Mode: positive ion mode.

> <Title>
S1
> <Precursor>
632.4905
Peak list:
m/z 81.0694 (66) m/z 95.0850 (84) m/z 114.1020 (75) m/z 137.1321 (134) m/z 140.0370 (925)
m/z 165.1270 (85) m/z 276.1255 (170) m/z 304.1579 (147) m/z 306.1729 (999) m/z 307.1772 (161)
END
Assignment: Candidate ion formulas, none certain: C35H70NO6S+ 0.23. Eluted at 24.6 min.

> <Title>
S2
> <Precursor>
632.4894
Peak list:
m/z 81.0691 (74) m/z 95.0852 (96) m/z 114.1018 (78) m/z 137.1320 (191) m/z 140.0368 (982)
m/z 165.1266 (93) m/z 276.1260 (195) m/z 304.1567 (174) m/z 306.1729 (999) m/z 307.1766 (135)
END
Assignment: Small ions: 114.1018 C5H12N3+, 95.0852 C7H11+. Eluted at 24.7 min.

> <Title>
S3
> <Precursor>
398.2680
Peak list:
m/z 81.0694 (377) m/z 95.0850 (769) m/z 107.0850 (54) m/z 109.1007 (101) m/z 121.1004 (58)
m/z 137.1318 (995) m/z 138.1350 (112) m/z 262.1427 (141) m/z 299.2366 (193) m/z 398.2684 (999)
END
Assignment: C25H36NO3+; most likely C25H35NO3 as [M+H]+. No structure assigned. Eluted at 24.8 min.
Assigned peaks: 398.2684 C25H36NO3+ (precursor) | 299.2366 C21H31O+ | 262.1427 C15H20NO3+ | 109.1007 C8H13+ | 107.0850 C8H11+ | 95.0850 C7H11+ | 81.0694 C6H9+

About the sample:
Source: Dictyonella (sponge)
Run details: method: C18 reversed phase, positive ESI, Bruker ImpactII Qq-TOF; extract: dichloromethane-methanol (1:1); material: frozen sponge tissue; setting: Solomon Islands
Dataset: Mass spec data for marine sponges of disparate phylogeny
Tags: Marine sponge, Natural products
